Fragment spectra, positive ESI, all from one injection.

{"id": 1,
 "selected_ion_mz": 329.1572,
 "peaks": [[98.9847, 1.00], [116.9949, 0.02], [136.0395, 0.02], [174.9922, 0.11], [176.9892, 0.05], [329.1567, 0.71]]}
Tentative formulas, best first: C14H26NaO7+ 0.43. Collision energy 27.5.

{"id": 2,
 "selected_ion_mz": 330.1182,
 "peaks": [[98.9847, 1.00], [121.0649, 0.15, "C8H9O+"], [149.0596, 0.16, "C9H9O2+"], [161.0599, 0.19, "C10H9O2+"], [175.0387, 0.18, "C10H7O3+"], [181.0499, 0.15, "C9H9O4+"], [189.0546, 0.42, "C11H9O3+"], [193.0498, 0.40, "C10H9O4+"], [205.0497, 0.45, "C11H9O4+"], [217.0497, 0.27, "C12H9O4+"], [235.0601, 0.66, "C12H11O5+"], [247.0596, 0.20, "C13H11O5+"], [277.0710, 0.21, "C14H13O6+"], [313.0915, 0.29, "C14H17O8+"]]}
Ion formula C14H20NO8+; adduct and structure open. Collision energy 27.5.

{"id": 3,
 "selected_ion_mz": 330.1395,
 "peaks": [[57.0344, 0.13, "C3H5O+"], [61.0293, 0.13, "C2H5O2+"], [69.0343, 0.14, "C4H5O+"], [73.0292, 0.27, "C3H5O2+"], [85.0291, 0.33, "C4H5O2+"], [97.0289, 0.17, "C5H5O2+"], [98.9847, 1.00], [105.0551, 0.22, "C4H9O3+"], [115.0393, 0.21, "C5H7O3+"], [127.0392, 0.11, "C6H7O3+"], [133.0497, 0.35, "C5H9O4+"], [145.0496, 0.15, "C6H9O4+"], [151.0601, 0.24, "C5H11O5+"], [163.0602, 0.21, "C6H11O5+"]]}
Likely formula C11H20O10 ([M+NH4]+, ion C11H24NO10+). Likely class: Organooxygen compounds. Collision energy 27.5.
Structure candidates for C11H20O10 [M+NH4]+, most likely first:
Vicianose, OC1COC(OCC2OC(O)C(O)C(O)C2O)C(O)C1O 0.30
Glcp-(1<->1)-Xylp, OCC1OC(OC2OCC(O)C(O)C2O)C(O)C(O)C1O 0.03
not listed 0.67

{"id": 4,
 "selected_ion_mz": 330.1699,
 "peaks": [[69.0343, 0.11, "C4H5O+"], [98.9846, 1.00], [109.0288, 0.16, "C6H5O2+"], [119.0859, 0.12, "C9H11+"], [131.0857, 0.12, "C10H11+"], [159.1169, 0.23, "C12H15+"], [172.0885, 0.12, "C12H12O+•"], [173.0964, 0.13, "C12H13O+"], [173.1325, 0.16, "C13H17+"], [186.1040, 0.22, "C13H14O+•"], [187.1118, 0.51, "C13H15O+"], [201.1273, 0.35, "C14H17O+"], [229.1224, 0.67, "C15H17O2+"], [330.1699, 0.83, "C19H24NO4+ precursor"]]}
Best ion formula, uncertain: C19H24NO4+. Collision energy 27.5.

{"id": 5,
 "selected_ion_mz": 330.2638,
 "peaks": [[55.0551, 0.21, "C4H7+"], [67.0550, 0.66, "C5H7+"], [69.0707, 0.21, "C5H9+"], [79.0550, 0.19, "C6H7+"], [81.0705, 0.47, "C6H9+"], [91.0548, 0.16, "C7H7+"], [93.0704, 0.34, "C7H9+"], [95.0861, 0.20, "C7H11+"], [98.9847, 1.00], [107.0861, 0.13, "C8H11+"], [109.1015, 0.39, "C8H13+"], [173.1174, 0.55, "C9H17O3+"], [195.1381, 0.17], [277.2164, 0.26, "C18H29O2+"]]}
Ion formula C18H36NO4+; adduct and structure open. Collision energy 27.5.

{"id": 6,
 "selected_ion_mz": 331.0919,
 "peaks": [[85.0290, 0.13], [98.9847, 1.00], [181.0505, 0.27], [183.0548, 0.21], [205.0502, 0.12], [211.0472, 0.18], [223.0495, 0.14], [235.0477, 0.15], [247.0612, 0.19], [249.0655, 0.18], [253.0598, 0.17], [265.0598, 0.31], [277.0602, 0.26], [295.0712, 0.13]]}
Losses from the precursor: 2 H2O to 295.0712, 3 H2O to 277.0602. Fragments with one fitting formula: 85.0290 C4H5O2+. Collision energy 27.5.

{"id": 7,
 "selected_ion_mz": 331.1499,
 "peaks": [[83.0611, 0.03], [85.0290, 0.05, "C4H5O2+"], [98.9846, 0.10], [119.0606, 0.04], [123.0556, 0.04], [123.0919, 0.06, "C7H11N2+"], [151.0866, 1.00, "C8H11N2O+"], [152.0904, 0.03], [169.0972, 0.24, "C8H13N2O2+"]]}
Likely formula C14H22N2O7 ([M+H]+, ion C14H23N2O7+). Collision energy 27.5.

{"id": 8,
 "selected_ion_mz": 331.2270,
 "peaks": [[67.0551, 0.20, "C5H7+"], [88.0763, 0.18], [95.0860, 0.18, "C7H11+"], [98.9847, 1.00], [139.0755, 0.30, "C8H11O2+"], [151.0755, 0.19, "C9H11O2+"], [167.0705, 0.82, "C9H11O3+"], [175.0756, 0.22, "C11H11O2+"], [193.0859, 0.18, "C11H13O3+"], [201.0912, 0.27, "C13H13O2+"], [205.0862, 0.20, "C12H13O3+"], [233.1176, 0.21, "C14H17O3+"], [313.2164, 0.34, "C21H29O2+"], [331.2271, 0.79, "C21H31O3+ precursor"]]}
Ion formula C21H31O3+; adduct and structure open. Collision energy 27.5.
Structure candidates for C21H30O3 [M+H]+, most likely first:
COC1=C(C)C(=O)C(=O)C2=C1C(C(C)CCC=C(C)C)CCC2C 0.06
COC1=C(C)C(=O)C2=C(C1=O)C(C)CCC2C(C)CCC=C(C)C 0.04
not listed 0.90

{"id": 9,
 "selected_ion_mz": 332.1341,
 "peaks": [[81.0706, 0.18, "C6H9+"], [82.0740, 0.09], [86.0608, 0.10], [98.0605, 0.21], [98.9847, 0.38], [135.0441, 1.00, "C8H7O2+"], [151.0388, 0.10, "C8H7O3+"], [153.0546, 0.32, "C8H9O3+"], [167.0339, 0.10, "C8H7O4+"], [193.0135, 0.08], [252.1594, 0.12], [288.1805, 0.32], [314.1964, 0.12], [332.1340, 0.16, "C14H22NO8+ precursor"]]}
Best ion formula, uncertain: C14H22NO8+. Collision energy 27.5.

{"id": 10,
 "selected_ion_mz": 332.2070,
 "peaks": [[89.0604, 0.50, "C4H9O2+ (*CCOCCO)"], [91.0548, 0.15, "C7H7+"], [93.0705, 0.32, "C7H9+"], [95.0498, 0.13, "C6H7O+ (*Oc1ccccc1)"], [98.9847, 0.22], [103.0546, 0.09, "C8H7+"], [105.0453, 0.06], [121.0651, 1.00, "C8H9O+ (*CCOc1ccccc1)"], [133.0861, 0.31, "C6H13O3+ (*CCOCCOCCO)"], [136.0620, 0.06], [165.0912, 0.31, "C10H13O2+ (*CCOCCOc1ccccc1)"], [177.1119, 0.05, "C8H17O4+ (*CCOCCOCCOCCO)"], [209.1175, 0.17], [315.1804, 0.45, "C16H27O6+"]]}
[M+NH4]+ of C16H26O6, probably 2-[2-[2-[2-(2-phenoxyethoxy)ethoxy]ethoxy]ethoxy]ethanol, OCCOCCOCCOCCOCCOc1ccccc1. Likely class: Phenol ethers. Collision energy 27.5.
Structure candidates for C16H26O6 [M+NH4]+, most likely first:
2-[2-[2-[2-(2-phenoxyethoxy)ethoxy]ethoxy]ethoxy]ethanol, OCCOCCOCCOCCOCCOc1ccccc1 0.75
not listed 0.25

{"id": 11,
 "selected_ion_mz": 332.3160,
 "peaks": [[56.0504, 0.12, "C3H6N+"], [57.0707, 0.10, "C4H9+"], [58.0660, 0.06, "C3H8N+"], [74.0608, 0.10, "C3H8NO+"], [81.0707, 0.07, "C6H9+"], [88.0763, 0.33, "C4H10NO+"], [95.0860, 0.06, "C7H11+"], [98.9845, 0.09], [118.0868, 0.07, "C5H12NO2+"], [122.0817, 0.06, "C4H12NO3+"], [167.0705, 0.10], [169.0500, 0.09], [284.2948, 0.33, "C18H38NO+"], [332.3157, 1.00, "C19H42NO3+ precursor"]]}
Best ion formula, uncertain: C19H42NO3+. Collision energy 27.5.

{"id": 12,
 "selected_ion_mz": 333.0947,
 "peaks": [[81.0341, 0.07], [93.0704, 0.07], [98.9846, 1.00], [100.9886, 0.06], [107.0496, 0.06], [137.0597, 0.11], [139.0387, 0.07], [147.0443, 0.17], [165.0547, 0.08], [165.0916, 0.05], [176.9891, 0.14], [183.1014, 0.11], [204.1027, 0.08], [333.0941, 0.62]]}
Tentative formulas, best first: C10H22O10P+ 0.59; C15H18NaO7+ 0.19. Top candidate: [M+H]+ of C10H21O10P. Assuming C10H22O10P+: fragment formulas: 183.1014 C10H15O3+, 165.0916 C10H13O2+, 165.0547 C9H9O3+, 147.0443 C9H7O2+, 139.0387 C7H7O3+, 137.0597 C8H9O2+, 107.0496 C7H7O+, 98.9846 H4O4P+, 93.0704 C7H9+, 81.0341 C5H5O+. Collision energy 27.5.

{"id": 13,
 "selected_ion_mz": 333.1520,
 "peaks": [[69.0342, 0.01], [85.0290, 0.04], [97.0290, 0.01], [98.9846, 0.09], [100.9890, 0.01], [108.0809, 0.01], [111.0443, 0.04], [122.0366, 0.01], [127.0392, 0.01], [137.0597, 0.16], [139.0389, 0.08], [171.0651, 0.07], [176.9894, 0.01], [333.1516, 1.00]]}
Tentative formulas, best first: C13H26NaO8+ 0.28. Fragments with one fitting formula: 139.0389 C7H7O3+, 127.0392 C6H7O3+, 111.0443 C6H7O2+, 108.0809 C7H10N+, 97.0290 C5H5O2+, 85.0290 C4H5O2+. Collision energy 27.5.

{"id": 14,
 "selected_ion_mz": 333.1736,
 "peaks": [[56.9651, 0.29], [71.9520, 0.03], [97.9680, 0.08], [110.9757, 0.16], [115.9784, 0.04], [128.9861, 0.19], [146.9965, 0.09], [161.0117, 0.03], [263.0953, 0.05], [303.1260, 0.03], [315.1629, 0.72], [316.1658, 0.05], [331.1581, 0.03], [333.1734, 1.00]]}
Reads as calcium adduct ion (CaC18H29O3+). Collision energy 27.5.

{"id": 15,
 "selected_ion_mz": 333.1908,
 "peaks": [[69.0707, 0.32, "C5H9+"], [81.0705, 0.40, "C6H9+"], [85.0290, 0.67, "C4H5O2+"], [85.0653, 0.35, "C5H9O+"], [93.0704, 0.42, "C7H9+"], [95.0859, 0.33, "C7H11+"], [98.9845, 0.56], [105.0702, 0.28, "C8H9+"], [107.0860, 0.46, "C8H11+"], [119.0860, 0.30, "C9H11+"], [135.1169, 0.43, "C10H15+"], [153.1274, 0.57, "C10H17O+"], [165.1275, 0.44, "C11H17O+"], [318.0370, 1.00]]}
Likely formula C16H28O7 ([M+H]+, ion C16H29O7+). Collision energy 27.5.

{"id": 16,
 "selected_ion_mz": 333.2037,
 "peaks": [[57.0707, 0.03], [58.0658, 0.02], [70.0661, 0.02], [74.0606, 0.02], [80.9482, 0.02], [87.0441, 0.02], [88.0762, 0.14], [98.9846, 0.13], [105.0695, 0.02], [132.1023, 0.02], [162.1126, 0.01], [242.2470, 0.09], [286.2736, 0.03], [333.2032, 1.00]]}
Fragments with one fitting formula: 162.1126 C7H16NO3+, 132.1023 C6H14NO2+, 105.0695 C8H9+, 88.0762 C4H10NO+, 87.0441 C4H7O2+, 74.0606 C3H8NO+. Collision energy 27.5.

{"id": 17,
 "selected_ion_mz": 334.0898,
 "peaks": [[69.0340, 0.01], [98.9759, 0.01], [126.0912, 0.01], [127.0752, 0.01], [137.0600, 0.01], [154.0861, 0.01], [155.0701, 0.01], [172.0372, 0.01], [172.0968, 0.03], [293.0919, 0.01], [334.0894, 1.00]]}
Losses from the precursor: C6H10O5 to 172.0372. Fragments with one fitting formula: 172.0968 C8H14NO3+, 155.0701 C8H11O3+, 154.0861 C8H12NO2+, 137.0600 C8H9O2+, 127.0752 C7H11O2+, 126.0912 C7H12NO+, 69.0340 C4H5O+. Collision energy 27.5.

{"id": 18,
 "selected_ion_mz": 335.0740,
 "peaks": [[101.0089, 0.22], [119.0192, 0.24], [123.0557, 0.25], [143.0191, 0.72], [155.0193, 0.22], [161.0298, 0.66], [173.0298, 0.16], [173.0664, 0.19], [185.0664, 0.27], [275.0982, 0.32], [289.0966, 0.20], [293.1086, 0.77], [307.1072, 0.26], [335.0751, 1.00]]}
Fragments with one fitting formula: 123.0557 C6H7N2O+. Collision energy 27.5.

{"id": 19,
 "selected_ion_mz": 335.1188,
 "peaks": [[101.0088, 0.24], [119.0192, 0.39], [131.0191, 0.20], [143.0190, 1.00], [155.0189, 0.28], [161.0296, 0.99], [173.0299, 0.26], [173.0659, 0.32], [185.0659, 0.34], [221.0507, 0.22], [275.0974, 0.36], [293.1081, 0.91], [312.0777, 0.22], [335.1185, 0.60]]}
Losses from the precursor: C2H2O to 293.1081, C2H4O2 to 275.0974, C6H10O5 to 173.0659. Collision energy 27.5.

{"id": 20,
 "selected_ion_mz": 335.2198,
 "peaks": [[55.0551, 0.16, "C4H7+"], [57.0343, 0.11, "C3H5O+"], [67.0551, 0.42, "C5H7+"], [79.0549, 0.19, "C6H7+"], [81.0704, 0.38, "C6H9+"], [91.0547, 0.13, "C7H7+"], [93.0704, 0.22, "C7H9+"], [95.0861, 0.34, "C7H11+"], [107.0861, 0.12, "C8H11+"], [109.1014, 0.10, "C8H13+"], [135.0804, 0.11, "C9H11O+"], [168.0661, 0.14], [317.2479, 0.16], [335.2191, 1.00, "C18H32NaO4+ precursor"]]}
Likely formula C18H32O4 ([M+Na]+, ion C18H32NaO4+). Collision energy 27.5.

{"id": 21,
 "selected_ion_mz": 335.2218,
 "peaks": [[67.0551, 0.39, "C5H7+"], [71.0863, 0.57, "C5H11+"], [79.0550, 0.16, "C6H7+"], [81.0706, 0.42, "C6H9+"], [95.0861, 0.44, "C7H11+"], [99.0809, 0.58, "C6H11O+"], [109.1015, 0.22, "C8H13+"], [137.0598, 0.20, "C8H9O2+"], [141.0546, 0.19, "C7H9O3+"], [151.0391, 1.00, "C8H7O3+"], [153.0549, 0.16, "C8H9O3+"], [163.0755, 0.39, "C10H11O2+"], [203.1068, 0.42, "C13H15O2+"], [335.2216, 0.79, "C20H31O4+ precursor"]]}
Likely formula C20H30O4 ([M+H]+, ion C20H31O4+). Collision energy 27.5.

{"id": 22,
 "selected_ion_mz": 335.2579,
 "peaks": [[55.0551, 0.18, "C4H7+"], [57.0344, 0.19, "C3H5O+"], [67.0550, 0.75, "C5H7+"], [69.0707, 0.20, "C5H9+"], [79.0549, 0.36, "C6H7+"], [81.0705, 0.68, "C6H9+"], [91.0548, 0.19, "C7H7+"], [93.0705, 0.40, "C7H9+"], [95.0860, 0.56, "C7H11+"], [105.0703, 0.12, "C8H9+"], [107.0859, 0.20, "C8H11+"], [109.1015, 0.21, "C8H13+"], [121.1013, 0.19, "C9H13+"], [335.2577, 1.00, "C21H35O3+ precursor"]]}
A weak lead: MG 18:3, C21H36O4, [M+H-H2O]+. Collision energy 27.5.

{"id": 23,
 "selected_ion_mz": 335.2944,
 "peaks": [[55.0551, 0.04, "C4H7+"], [57.0707, 0.67, "C4H9+"], [58.0741, 0.02], [69.0704, 0.05, "C5H9+"], [71.0863, 0.34, "C5H11+"], [85.1018, 0.19, "C6H13+"], [107.0494, 0.06, "C7H7O+"], [111.0444, 0.18, "C6H7O2+"], [123.0442, 0.05, "C7H7O2+"], [125.0599, 0.40, "C7H9O2+"], [139.0389, 0.90], [149.0590, 0.02], [163.0750, 0.03], [335.2938, 1.00, "C22H39O2+ precursor"]]}
Likely formula C22H38O2 ([M+H]+, ion C22H39O2+). Collision energy 27.5.

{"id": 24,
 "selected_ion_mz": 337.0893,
 "peaks": [[79.0551, 0.02], [93.0704, 0.07, "C7H9+"], [107.0860, 0.03], [135.0804, 0.06, "C9H11O+"], [139.0756, 0.04], [153.0909, 0.04], [163.0755, 0.04], [175.0366, 1.00, "C8H8NaO3+"], [176.0400, 0.03], [181.0859, 0.05, "C10H13O3+"], [185.0422, 0.13, "C6H10NaO5+"], [199.0965, 0.12, "C10H15O4+"], [217.1076, 0.02], [337.0892, 0.34, "C14H18NaO8+ precursor"]]}
Likely formula C14H18O8 ([M+Na]+, ion C14H18NaO8+). Collision energy 27.5.

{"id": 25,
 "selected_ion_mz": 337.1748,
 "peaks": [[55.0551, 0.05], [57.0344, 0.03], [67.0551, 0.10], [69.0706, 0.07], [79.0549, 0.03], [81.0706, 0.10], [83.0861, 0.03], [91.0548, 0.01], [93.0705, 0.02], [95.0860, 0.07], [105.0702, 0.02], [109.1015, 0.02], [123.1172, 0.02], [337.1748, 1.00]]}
Fragments with one fitting formula: 123.1172 C9H15+, 109.1015 C8H13+, 105.0702 C8H9+, 95.0860 C7H11+, 93.0705 C7H9+, 91.0548 C7H7+, 83.0861 C6H11+. Collision energy 27.5.

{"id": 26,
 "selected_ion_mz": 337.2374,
 "peaks": [[55.0551, 0.11, "C4H7+"], [67.0551, 0.24, "C5H7+"], [69.0707, 0.14, "C5H9+"], [71.0863, 0.21, "C5H11+"], [79.0549, 0.08, "C6H7+"], [81.0706, 0.28, "C6H9+"], [83.0862, 0.08, "C6H11+"], [95.0861, 0.17, "C7H11+"], [99.0810, 0.13, "C6H11O+"], [109.1015, 0.08, "C8H13+"], [137.0598, 1.00, "C8H9O2+"], [163.0754, 0.13, "C10H11O2+"], [301.2161, 0.08, "C20H29O2+"], [337.2366, 0.24, "C20H33O4+ precursor"]]}
Likely formula C20H32O4 ([M+H]+, ion C20H33O4+). Collision energy 27.5.

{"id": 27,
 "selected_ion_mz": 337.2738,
 "peaks": [[55.0551, 0.24, "C4H7+"], [57.0344, 0.18, "C3H5O+"], [67.0551, 0.58, "C5H7+"], [69.0707, 0.29, "C5H9+"], [79.0549, 0.13, "C6H7+"], [81.0706, 0.56, "C6H9+"], [83.0862, 0.17, "C6H11+"], [91.0548, 0.10, "C7H7+"], [93.0704, 0.15, "C7H9+"], [95.0861, 0.46, "C7H11+"], [97.1016, 0.08, "C7H13+"], [109.1015, 0.21, "C8H13+"], [123.1170, 0.09, "C9H15+"], [337.2736, 1.00, "C21H37O3+ precursor"]]}
Likely the lipid MG 18:2 (C21H38O4, [M+H-H2O]+). Collision energy 27.5.

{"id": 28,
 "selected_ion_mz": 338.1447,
 "peaks": [[61.0293, 0.21, "C2H5O2+"], [67.0551, 0.38, "C5H7+"], [71.0135, 0.18, "C3H3O2+"], [85.0654, 0.22, "C5H9O+"], [95.0495, 0.08, "C6H7O+"], [103.0394, 1.00, "C4H7O3+"], [113.0237, 0.25, "C5H5O3+"], [113.0601, 0.35, "C6H9O2+"], [131.0340, 0.30, "C5H7O4+"], [131.0704, 0.13, "C6H11O3+"], [163.0602, 0.90, "C6H11O5+"], [243.0865, 0.07, "C11H15O6+"], [275.1122, 0.06, "C12H19O7+"], [303.1075, 0.14, "C13H19O8+"]]}
Best ion formula, uncertain: C13H24NO9+. Collision energy 27.5.

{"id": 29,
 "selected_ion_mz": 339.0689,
 "peaks": [[69.0342, 0.03, "C4H5O+"], [85.0290, 0.05, "C4H5O2+"], [97.0652, 0.03, "C6H9O+"], [98.9757, 0.06], [125.0599, 0.04, "C7H9O2+"], [143.0703, 0.03, "C7H11O3+"], [161.0812, 0.07, "C7H13O4+"], [177.0163, 0.09, "C7H6NaO4+"], [177.0658, 0.11], [185.0421, 0.64, "C6H10NaO5+"], [274.9751, 0.04], [292.9850, 0.04], [321.0582, 0.08, "C13H14NaO8+"], [339.0688, 1.00, "C13H16NaO9+ precursor"]]}
Likely formula C13H16O9 ([M+Na]+, ion C13H16NaO9+). Collision energy 27.5.

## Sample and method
Organism listed for the study: Ardisia japonica
MS platform: Q Exactive
Dataset: Reference metabolome of Ardisia japonica, several tissues, redundant spectra removed
